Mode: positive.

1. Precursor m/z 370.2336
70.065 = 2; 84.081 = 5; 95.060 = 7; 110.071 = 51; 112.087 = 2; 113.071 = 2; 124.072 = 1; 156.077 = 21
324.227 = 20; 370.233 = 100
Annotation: Precursor loses CH2O2 to 324.227. Tentative composition C18H32N3O5+. Class: Carboxylic acids and derivatives. RT 154 s.

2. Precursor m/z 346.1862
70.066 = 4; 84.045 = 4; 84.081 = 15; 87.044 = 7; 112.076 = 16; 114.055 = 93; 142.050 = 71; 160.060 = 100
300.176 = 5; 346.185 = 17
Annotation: By mass alone: 142.050 C6H8NO3+, 114.055 C5H8NO2+, 112.076 C6H10NO+, 87.044 C4H7O2+, 84.081 C5H10N+. Possible markers: 84.081 (lysine or pipecolate immonium). RT 154 s.

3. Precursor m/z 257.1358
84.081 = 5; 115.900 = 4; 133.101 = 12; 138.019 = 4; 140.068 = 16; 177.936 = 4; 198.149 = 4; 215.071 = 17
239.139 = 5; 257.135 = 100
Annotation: Tentative composition C16H18NO2+. The selected precursor is its M+1 isotope peak. RT 155 s.

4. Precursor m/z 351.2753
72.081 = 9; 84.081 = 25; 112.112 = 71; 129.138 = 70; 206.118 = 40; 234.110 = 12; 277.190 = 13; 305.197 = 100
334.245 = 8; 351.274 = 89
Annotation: Likely formula C19H34N4O2 ([M+H]+, ion C19H35N4O2+). RT 155 s.
Chance of each structure for C19H34N4O2 [M+H]+: 45% NCCCNCCCCNCCCNC(=O)CCc1ccc(O)cc1 | 6% NCCCNCCCCNCCCNC(=O)CCc1ccccc1O | 5% NCCCNCCCCNCCCNC(=O)CCc1cccc(O)c1 | 44% none of these

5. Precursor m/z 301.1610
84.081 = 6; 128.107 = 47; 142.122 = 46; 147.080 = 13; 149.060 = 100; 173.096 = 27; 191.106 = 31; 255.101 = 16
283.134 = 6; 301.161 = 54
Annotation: By mass alone: 84.081 C5H10N+. RT 155 s.

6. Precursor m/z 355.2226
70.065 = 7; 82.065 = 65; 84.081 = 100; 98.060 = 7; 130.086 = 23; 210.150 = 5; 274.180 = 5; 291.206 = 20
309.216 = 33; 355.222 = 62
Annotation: Tentative composition C18H31N2O5+. A better scan would help confirm this. RT 156 s.

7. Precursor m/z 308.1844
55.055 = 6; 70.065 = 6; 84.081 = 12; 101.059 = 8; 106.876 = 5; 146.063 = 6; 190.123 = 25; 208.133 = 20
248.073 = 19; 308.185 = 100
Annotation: Tentative composition C17H26NO4+. A better scan would help confirm this. RT 156 s.

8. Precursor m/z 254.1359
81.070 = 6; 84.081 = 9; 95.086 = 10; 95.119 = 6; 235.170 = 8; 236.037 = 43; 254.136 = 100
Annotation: Ion formula C11H21NNaO4+; adduct and structure open. This ion alone may not settle the call. RT 157 s.

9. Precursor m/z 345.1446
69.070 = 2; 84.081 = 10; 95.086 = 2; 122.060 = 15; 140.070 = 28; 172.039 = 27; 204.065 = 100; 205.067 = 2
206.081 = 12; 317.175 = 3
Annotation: By mass alone: 140.070 C7H10NO2+, 84.081 C5H10N+. Tentative formulas, best first: C18H21N2O5+, score 0.29. RT 158 s.

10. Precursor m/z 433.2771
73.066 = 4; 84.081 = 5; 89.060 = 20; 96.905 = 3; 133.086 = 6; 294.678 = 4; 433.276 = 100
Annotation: By mass alone: 133.086 C6H13O3+, 89.060 C4H9O2+, 84.081 C5H10N+. Possible markers: 133.086 (polyethylene glycol unit), 89.060 (polyethylene glycol unit), 84.081 (lysine or pipecolate immonium). RT 158 s.

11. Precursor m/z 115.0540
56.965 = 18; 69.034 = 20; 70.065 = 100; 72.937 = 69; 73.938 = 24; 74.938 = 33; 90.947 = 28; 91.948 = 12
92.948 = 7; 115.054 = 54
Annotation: Unknown. RT 160 s.

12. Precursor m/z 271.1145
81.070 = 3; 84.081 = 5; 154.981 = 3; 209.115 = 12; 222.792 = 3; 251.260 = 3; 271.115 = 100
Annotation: By mass alone: 84.081 C5H10N+, 81.070 C6H9+. Possible markers: 84.081 (lysine or pipecolate immonium). RT 161 s.

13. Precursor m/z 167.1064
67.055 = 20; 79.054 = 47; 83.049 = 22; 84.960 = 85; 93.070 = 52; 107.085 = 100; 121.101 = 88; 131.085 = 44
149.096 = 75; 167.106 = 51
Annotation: Precursor loses H2O to 149.096, 2 H2O to 131.085, CH2O2 to 121.101, C2H4O2 to 107.085. By mass alone: 149.096 C10H13O+, 121.101 C9H13+, 107.085 C8H11+, 93.070 C7H9+, 83.049 C5H7O+, 79.054 C6H7+, 67.055 C5H7+. RT 161 s.

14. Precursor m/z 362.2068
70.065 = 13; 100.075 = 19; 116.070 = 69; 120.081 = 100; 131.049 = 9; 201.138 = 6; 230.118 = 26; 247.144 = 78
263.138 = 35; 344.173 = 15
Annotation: [M+H]+ of C19H27N3O4; a weak lead is Val-Phe-Pro, CC(C)C(N)C(=O)NC(Cc1ccccc1)C(=O)N1CCCC1C(=O)O or something close to it. Class: Carboxylic acids and derivatives. RT 161 s.

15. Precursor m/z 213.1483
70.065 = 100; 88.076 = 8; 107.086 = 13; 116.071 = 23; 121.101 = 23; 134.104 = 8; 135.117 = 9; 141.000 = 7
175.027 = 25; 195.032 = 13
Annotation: By mass alone: 135.117 C10H15+, 121.101 C9H13+, 107.086 C8H11+. RT 162 s.

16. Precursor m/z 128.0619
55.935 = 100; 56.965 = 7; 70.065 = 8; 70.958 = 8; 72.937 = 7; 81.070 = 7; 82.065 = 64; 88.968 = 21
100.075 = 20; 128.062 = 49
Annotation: Likely inorganic or metal-containing ion. A better scan would help confirm this. RT 163 s.

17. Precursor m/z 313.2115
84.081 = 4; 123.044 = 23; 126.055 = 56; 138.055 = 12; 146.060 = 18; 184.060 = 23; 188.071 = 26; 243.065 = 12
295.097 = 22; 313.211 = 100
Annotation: Tentative composition C16H29N2O4+. A better scan would help confirm this. RT 164 s.

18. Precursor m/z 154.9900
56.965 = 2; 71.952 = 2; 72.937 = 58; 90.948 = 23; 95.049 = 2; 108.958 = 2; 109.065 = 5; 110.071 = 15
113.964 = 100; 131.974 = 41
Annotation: Likely inorganic or metal-containing ion. RT 166 s.

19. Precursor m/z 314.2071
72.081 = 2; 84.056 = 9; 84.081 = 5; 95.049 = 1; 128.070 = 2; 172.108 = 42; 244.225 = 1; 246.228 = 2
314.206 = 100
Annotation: Likely formula C15H27N3O4 ([M+H]+, ion C15H28N3O4+). RT 167 s.
Chance of each structure for C15H27N3O4 [M+H]+: 45% CC(C)=CCCC(C(=O)O)C1CN(CC(O)CCO)C(=N)N1 | 3% CC(C)CC1CC(C(=O)O)C2CN(CC(O)CCO)C(=N)N12 (in silico) | 52% none of these

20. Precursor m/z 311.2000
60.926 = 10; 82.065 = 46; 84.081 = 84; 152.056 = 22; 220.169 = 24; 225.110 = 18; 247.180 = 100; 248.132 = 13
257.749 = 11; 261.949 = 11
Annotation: By mass alone: 84.081 C5H10N+, 82.065 C5H8N+. Possible markers: 84.081 (lysine or pipecolate immonium). RT 167 s.

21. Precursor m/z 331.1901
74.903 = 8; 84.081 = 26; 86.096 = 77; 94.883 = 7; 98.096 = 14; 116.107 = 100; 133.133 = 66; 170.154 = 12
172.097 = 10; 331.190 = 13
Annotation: By mass alone: 170.154 C10H20NO+, 133.133 C6H17N2O+, 116.107 C6H14NO+, 98.096 C6H12N+, 86.096 C5H12N+, 84.081 C5H10N+. Possible markers: 86.096 (leucine or isoleucine immonium), 84.081 (lysine or pipecolate immonium). RT 170 s.

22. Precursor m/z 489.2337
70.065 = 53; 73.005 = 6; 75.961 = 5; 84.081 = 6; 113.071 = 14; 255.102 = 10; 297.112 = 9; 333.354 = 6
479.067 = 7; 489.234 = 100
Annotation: By mass alone: 113.071 C5H9N2O+, 84.081 C5H10N+, 70.065 C4H8N+. Possible markers: 70.065 (proline immonium). RT 170 s.

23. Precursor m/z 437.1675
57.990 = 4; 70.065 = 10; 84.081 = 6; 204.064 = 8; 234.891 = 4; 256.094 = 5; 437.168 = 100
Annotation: Tentative composition C22H26N2NaO6+. RT 170 s.

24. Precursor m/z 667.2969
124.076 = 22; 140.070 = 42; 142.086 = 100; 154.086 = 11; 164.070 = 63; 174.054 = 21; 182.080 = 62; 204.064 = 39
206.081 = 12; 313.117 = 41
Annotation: By mass alone: 154.086 C8H12NO2+, 142.086 C7H12NO2+, 140.070 C7H10NO2+, 124.076 C7H10NO+. Tentative formulas, best first: C37H44N2NaO8+, score 0.15. RT 171 s.

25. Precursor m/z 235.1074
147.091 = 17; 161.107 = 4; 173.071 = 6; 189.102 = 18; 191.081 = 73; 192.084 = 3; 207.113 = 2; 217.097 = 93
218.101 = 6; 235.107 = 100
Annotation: Precursor loses H2O to 217.097, CH2O2 to 189.102. Tentatively 4-(2-hydroxyethyl)-6,7-dimethyl-1H-quinoxaline-2,3-dione, Cc1cc2[nH]c(=O)c(=O)n(CCO)c2cc1C (C12H14N2O3, [M+H]+). RT 172 s.
Chance of each structure for C12H14N2O3 [M+H]+: 56% 4-(2-hydroxyethyl)-6,7-dimethyl-1H-quinoxaline-2,3-dione, Cc1cc2[nH]c(=O)c(=O)n(CCO)c2cc1C | 44% none of these

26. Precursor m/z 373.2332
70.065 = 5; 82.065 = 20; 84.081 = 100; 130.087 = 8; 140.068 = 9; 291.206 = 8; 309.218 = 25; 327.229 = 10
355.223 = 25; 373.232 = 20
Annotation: Precursor loses H2O to 355.223, CH2O2 to 327.229, CH2O2 + H2O to 309.218. Likely formula C18H32N2O6 ([M+H]+, ion C18H33N2O6+). RT 173 s.

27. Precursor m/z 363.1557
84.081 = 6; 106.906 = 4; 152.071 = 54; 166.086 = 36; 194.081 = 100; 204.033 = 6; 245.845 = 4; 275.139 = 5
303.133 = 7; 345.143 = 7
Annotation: Tentative composition C18H23N2O6+. RT 175 s.

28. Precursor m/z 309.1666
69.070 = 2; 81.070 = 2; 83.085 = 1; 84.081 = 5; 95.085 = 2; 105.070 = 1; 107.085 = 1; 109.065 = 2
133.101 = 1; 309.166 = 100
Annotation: By mass alone: 133.101 C10H13+, 109.065 C7H9O+, 105.070 C8H9+, 95.085 C7H11+, 84.081 C5H10N+, 83.085 C6H11+, 81.070 C6H9+, 69.070 C5H9+. Possible markers: 84.081 (lysine or pipecolate immonium). RT 176 s.

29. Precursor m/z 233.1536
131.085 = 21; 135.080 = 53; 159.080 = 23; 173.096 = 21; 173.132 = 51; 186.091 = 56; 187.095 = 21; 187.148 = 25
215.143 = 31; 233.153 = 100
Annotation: Precursor loses H2O to 215.143, CH2O2 to 187.148, C2H4O2 to 173.132. By mass alone: 173.132 C13H17+, 135.080 C9H11O+, 131.085 C10H11+. RT 177 s.

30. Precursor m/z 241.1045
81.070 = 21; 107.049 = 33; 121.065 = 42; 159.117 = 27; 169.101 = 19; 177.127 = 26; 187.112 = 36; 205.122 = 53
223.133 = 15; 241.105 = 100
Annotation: Tentative composition C10H18NaO5+. This ion alone may not settle the call. RT 178 s.

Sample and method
Species: Mus musculus
Acquired on: Q Exactive
Study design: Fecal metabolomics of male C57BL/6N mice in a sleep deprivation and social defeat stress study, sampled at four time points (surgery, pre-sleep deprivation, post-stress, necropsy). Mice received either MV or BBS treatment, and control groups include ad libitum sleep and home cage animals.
Run details: extract: methanol-water (1:1); time: pre sleep deprivation; sleep: ad libitum; method: C18 reverse phase, positive mode, Q Exactive; strain: C57BL/6N; material: stool; treatment: MV; latitude and longitude as deposited: 42.06 N, 87.67 W
Data set: ONR Primary - Stool
